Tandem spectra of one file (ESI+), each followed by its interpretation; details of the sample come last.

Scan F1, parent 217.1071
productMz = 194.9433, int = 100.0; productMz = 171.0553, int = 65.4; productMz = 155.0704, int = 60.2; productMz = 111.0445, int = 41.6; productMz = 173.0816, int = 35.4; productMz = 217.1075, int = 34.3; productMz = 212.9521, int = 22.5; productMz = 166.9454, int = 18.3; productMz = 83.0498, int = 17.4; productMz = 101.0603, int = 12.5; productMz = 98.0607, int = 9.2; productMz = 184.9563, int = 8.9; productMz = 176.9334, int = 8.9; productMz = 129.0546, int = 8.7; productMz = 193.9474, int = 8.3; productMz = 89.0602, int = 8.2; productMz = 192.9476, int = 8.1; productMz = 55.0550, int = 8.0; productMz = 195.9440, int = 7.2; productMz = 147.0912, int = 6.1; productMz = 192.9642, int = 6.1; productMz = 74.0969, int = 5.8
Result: Ion formula C10H17O5+; adduct and structure open. This scan alone may not settle the call. Retention time: 3.6 min.

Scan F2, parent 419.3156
productMz = 71.0862, int = 100.0, ion = C5H11+; productMz = 149.0234, int = 91.9, ion = C8H5O3+; productMz = 57.0706, int = 54.0, ion = C4H9+; productMz = 85.1017, int = 43.3, ion = C6H13+; productMz = 74.0968, int = 9.6; productMz = 303.3147, int = 7.8; productMz = 150.0262, int = 4.9; productMz = 120.9250, int = 4.5; productMz = 303.3476, int = 4.2; productMz = 167.0340, int = 3.6; productMz = 232.1293, int = 3.4; productMz = 93.9198, int = 3.3
Result: C26H43O4+; most likely C26H42O4 as [M+H]+. No structure assigned. Retention time: 3.7 min.
Ranked candidates for C26H42O4 [M+H]+: Diisononyl phthalate, CC(C)CCCCCCOC(=O)c1ccccc1C(=O)OCCCCCCC(C)C (0.30) | Bis(3,5,5-trimethylhexyl) phthalate, CC(CCOC(=O)c1ccccc1C(=O)OCCC(C)CC(C)(C)C)CC(C)(C)C (0.05) | bis(2,4-dimethylheptyl) benzene-1,2-dicarboxylate, CCCC(C)CC(C)COC(=O)c1ccccc1C(=O)OCC(C)CC(C)CCC (0.03) | something else (0.62)

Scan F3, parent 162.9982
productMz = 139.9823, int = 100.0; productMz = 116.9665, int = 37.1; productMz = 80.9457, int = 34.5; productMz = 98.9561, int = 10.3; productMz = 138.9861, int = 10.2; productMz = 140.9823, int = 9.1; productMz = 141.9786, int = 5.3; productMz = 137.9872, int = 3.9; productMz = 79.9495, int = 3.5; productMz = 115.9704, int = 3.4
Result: Likely inorganic or metal-containing ion. Retention time: 3.7 min.

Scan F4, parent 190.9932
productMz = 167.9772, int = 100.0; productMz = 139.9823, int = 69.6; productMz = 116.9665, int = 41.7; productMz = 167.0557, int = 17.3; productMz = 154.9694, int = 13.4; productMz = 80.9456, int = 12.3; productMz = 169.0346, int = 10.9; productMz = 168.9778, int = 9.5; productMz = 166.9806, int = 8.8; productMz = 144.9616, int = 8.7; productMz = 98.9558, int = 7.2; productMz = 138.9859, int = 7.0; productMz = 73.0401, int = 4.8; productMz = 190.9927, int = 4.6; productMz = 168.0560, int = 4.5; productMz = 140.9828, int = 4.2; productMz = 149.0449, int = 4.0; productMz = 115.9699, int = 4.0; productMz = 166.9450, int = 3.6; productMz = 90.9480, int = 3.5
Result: Likely inorganic or metal-containing ion. Retention time: 3.7 min.

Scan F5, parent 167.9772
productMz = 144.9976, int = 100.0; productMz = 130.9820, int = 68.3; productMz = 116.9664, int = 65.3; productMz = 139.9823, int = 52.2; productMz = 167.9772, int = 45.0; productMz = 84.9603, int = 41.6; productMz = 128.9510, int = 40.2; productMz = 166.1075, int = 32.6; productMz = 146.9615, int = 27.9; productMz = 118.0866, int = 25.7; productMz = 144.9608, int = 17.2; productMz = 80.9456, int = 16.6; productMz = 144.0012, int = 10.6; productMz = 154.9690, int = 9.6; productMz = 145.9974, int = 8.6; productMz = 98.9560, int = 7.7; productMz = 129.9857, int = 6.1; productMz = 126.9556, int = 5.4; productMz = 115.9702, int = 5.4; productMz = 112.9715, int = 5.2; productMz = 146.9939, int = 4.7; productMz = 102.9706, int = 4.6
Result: Likely inorganic or metal-containing ion. Retention time: 3.7 min.

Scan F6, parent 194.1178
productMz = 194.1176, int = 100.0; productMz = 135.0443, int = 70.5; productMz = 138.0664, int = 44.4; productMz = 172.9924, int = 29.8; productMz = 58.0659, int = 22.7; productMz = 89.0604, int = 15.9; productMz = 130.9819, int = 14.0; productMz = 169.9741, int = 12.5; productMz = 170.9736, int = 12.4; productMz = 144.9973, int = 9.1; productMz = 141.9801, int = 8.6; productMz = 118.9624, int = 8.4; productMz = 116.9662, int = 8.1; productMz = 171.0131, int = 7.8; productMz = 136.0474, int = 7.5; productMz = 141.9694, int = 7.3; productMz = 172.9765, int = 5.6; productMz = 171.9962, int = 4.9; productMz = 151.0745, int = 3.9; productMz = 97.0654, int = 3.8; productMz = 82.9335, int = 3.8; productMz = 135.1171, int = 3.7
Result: C11H16NO2+; most likely C11H15NO2 as [M+H]+. No structure assigned. Retention time: 3.7 min.

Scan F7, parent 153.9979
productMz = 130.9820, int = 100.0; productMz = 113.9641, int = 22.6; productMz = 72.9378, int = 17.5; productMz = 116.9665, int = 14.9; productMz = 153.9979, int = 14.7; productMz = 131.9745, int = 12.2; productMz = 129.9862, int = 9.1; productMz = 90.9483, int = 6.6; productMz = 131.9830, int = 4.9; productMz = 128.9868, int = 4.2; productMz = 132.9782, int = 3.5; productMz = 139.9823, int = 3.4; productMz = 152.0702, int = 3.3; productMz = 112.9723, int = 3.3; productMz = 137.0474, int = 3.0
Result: Likely inorganic or metal-containing ion. Retention time: 3.7 min.

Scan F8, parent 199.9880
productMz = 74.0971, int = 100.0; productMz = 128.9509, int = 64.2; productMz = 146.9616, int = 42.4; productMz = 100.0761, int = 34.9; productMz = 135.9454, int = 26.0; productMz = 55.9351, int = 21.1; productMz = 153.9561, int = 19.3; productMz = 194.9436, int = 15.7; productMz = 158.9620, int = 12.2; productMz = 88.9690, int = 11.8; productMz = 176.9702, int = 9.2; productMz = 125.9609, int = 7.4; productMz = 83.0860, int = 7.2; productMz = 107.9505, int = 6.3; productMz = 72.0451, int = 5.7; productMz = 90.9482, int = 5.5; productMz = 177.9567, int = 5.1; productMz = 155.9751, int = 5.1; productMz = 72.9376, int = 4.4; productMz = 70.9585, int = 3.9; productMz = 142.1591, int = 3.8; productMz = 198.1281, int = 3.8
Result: Likely inorganic or metal-containing ion. Retention time: 3.7 min.

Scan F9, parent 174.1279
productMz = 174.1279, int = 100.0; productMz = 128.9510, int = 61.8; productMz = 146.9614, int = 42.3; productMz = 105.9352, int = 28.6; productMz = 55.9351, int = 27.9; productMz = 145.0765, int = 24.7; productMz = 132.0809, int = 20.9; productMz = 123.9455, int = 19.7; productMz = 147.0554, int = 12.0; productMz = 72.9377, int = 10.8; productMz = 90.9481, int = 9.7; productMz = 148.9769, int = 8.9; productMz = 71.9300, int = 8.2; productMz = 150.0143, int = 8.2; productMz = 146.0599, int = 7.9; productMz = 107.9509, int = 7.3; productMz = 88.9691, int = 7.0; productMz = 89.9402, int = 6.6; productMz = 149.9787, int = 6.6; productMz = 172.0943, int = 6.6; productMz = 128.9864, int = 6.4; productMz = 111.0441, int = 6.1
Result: Ion formula probably C12H16N+. Retention time: 3.7 min.

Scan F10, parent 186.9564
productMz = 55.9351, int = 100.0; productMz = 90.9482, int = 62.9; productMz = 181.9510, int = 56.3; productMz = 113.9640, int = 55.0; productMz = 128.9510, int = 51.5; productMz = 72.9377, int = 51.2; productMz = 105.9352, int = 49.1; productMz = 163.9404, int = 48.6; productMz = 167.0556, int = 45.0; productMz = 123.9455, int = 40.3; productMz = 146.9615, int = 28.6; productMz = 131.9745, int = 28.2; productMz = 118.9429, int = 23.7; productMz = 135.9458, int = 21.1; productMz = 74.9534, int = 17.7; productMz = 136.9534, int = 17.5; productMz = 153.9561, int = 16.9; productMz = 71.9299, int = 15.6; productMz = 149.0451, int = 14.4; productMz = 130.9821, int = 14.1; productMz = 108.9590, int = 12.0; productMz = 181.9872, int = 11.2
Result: Likely inorganic or metal-containing ion. Retention time: 3.7 min.

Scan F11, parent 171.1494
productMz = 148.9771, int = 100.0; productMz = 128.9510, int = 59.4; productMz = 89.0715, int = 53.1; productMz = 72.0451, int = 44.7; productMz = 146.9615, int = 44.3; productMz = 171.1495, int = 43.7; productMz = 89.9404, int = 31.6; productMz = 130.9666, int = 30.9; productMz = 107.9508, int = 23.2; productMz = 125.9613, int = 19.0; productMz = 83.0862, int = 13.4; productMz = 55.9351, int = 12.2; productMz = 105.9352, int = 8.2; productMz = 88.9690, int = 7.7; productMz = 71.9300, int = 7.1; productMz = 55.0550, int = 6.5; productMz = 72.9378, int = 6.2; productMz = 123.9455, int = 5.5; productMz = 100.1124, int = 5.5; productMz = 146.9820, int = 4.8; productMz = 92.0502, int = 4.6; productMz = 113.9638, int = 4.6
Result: Ion formula probably C9H19N2O+. Much of the strong signal is not assigned to this ion. Retention time: 3.7 min.

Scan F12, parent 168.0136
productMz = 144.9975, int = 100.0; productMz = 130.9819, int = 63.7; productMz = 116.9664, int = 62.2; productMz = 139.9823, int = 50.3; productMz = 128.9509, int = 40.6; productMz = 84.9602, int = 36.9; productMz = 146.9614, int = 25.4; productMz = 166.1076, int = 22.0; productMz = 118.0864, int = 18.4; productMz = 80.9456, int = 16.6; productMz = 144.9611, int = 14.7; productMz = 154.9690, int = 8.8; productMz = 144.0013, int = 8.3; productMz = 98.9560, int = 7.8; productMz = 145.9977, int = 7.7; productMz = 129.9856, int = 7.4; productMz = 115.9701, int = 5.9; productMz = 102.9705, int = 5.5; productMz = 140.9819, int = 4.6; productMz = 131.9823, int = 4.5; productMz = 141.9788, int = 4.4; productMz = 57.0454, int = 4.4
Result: Likely inorganic or metal-containing ion. Retention time: 3.7 min.

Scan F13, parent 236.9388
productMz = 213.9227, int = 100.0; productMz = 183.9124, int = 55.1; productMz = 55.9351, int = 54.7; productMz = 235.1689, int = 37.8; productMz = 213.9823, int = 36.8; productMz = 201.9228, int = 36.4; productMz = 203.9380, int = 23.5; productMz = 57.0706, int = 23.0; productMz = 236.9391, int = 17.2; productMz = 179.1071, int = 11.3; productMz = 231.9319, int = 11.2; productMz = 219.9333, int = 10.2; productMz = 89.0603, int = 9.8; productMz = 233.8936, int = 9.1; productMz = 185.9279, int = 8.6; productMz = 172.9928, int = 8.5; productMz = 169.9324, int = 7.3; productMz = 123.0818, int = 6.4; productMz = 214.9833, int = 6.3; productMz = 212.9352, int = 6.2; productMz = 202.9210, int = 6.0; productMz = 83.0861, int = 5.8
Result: Likely inorganic or metal-containing ion. Retention time: 3.7 min.

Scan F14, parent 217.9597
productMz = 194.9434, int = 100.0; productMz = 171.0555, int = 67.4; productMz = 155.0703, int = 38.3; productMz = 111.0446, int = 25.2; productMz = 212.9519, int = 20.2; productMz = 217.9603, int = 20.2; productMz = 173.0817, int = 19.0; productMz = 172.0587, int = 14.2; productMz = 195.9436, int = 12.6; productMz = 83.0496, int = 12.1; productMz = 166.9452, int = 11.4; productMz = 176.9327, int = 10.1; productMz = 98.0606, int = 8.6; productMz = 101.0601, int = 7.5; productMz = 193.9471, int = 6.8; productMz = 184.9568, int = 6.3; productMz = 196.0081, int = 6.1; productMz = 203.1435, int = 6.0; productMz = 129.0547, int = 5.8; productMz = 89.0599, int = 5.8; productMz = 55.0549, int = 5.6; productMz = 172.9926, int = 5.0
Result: Likely inorganic or metal-containing ion. This scan alone may not settle the call. Retention time: 3.7 min.

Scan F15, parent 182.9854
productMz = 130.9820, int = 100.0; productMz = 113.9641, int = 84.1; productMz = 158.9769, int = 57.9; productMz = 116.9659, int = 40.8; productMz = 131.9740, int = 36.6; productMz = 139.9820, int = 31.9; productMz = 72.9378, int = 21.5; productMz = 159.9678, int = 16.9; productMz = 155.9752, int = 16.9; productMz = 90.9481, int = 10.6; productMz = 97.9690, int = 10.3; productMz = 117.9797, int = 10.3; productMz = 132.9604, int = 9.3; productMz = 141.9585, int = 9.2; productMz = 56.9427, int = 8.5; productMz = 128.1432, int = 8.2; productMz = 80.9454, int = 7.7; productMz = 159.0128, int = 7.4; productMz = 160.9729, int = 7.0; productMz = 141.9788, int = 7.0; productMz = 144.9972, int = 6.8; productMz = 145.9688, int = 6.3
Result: Likely inorganic or metal-containing ion. Retention time: 3.7 min.

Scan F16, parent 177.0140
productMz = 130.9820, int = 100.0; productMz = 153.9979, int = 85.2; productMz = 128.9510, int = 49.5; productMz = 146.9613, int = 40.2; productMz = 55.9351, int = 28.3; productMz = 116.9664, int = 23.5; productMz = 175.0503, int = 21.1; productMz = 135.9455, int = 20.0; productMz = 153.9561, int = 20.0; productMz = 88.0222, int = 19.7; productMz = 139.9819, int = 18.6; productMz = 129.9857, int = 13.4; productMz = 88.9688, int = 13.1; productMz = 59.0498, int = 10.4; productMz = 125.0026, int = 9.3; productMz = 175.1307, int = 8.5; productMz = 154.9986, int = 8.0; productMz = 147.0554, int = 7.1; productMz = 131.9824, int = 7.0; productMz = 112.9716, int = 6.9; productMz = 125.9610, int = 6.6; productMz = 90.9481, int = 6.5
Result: Likely inorganic or metal-containing ion. Retention time: 3.7 min.

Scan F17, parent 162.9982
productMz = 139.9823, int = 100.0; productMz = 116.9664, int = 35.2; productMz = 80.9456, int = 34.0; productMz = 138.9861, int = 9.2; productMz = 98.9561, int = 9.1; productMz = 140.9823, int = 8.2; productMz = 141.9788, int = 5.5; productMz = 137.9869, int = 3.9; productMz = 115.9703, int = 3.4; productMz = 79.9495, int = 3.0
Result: Likely inorganic or metal-containing ion. Retention time: 3.8 min.

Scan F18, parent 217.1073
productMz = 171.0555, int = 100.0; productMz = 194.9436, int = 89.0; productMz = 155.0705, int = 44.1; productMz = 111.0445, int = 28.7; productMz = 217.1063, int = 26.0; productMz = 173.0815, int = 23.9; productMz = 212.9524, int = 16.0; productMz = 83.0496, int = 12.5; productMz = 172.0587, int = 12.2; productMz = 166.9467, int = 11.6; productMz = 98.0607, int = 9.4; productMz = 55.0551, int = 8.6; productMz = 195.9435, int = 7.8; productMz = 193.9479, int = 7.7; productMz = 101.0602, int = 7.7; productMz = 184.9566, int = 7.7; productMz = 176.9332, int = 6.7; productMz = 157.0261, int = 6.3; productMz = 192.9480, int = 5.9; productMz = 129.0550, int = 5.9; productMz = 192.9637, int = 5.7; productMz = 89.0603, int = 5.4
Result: Ion formula C10H17O5+; adduct and structure open. This scan alone may not settle the call. Much of the strong signal is not assigned to this ion. Retention time: 3.8 min.

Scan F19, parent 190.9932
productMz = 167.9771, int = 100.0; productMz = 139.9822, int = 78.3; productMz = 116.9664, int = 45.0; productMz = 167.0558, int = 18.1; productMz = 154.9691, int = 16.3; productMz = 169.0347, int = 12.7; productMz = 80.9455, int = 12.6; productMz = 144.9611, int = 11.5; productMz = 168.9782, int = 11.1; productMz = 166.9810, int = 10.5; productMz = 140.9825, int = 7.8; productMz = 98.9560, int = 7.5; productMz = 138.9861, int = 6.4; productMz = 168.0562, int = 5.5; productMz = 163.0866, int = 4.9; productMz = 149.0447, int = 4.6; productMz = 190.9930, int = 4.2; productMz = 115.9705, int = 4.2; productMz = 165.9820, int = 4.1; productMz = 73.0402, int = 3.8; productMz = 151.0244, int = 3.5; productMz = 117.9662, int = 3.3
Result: Likely inorganic or metal-containing ion. Retention time: 3.8 min.

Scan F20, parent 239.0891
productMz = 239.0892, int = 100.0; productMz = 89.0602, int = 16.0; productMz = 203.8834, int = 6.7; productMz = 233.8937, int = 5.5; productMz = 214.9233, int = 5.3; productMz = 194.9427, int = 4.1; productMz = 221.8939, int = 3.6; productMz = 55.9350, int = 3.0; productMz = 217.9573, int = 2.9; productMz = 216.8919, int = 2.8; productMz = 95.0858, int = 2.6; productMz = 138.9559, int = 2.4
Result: Ion formula probably C10H16NaO5+. Another ion of the same compound would help confirm this. Retention time: 3.8 min.

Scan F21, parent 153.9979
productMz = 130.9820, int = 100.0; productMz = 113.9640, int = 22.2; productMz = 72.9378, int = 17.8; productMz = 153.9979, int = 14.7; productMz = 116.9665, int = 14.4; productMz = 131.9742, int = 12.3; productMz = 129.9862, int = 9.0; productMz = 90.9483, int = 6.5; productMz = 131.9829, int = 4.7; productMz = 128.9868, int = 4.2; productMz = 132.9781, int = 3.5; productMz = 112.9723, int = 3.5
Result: Likely inorganic or metal-containing ion. Retention time: 3.8 min.

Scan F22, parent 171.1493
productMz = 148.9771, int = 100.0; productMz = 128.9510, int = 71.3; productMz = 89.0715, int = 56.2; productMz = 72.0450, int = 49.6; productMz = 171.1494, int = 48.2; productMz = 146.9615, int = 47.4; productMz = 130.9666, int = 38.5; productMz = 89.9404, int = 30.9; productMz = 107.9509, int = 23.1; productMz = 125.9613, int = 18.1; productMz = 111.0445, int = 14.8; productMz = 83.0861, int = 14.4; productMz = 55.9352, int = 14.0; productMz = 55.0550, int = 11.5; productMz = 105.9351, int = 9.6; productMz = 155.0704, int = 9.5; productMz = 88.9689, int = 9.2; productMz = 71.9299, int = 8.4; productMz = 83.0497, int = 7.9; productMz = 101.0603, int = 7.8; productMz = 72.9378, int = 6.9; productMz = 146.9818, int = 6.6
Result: Ion formula probably C9H19N2O+. Much of the strong signal is not assigned to this ion. Retention time: 3.8 min.

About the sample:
Instrument: Q Exactive HF
Preparation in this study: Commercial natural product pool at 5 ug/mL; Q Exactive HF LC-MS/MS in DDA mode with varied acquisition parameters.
This injection: dose: 5 ug/mL; material: commercial natural products pool; method: DDA, isolation window setting 4
Project: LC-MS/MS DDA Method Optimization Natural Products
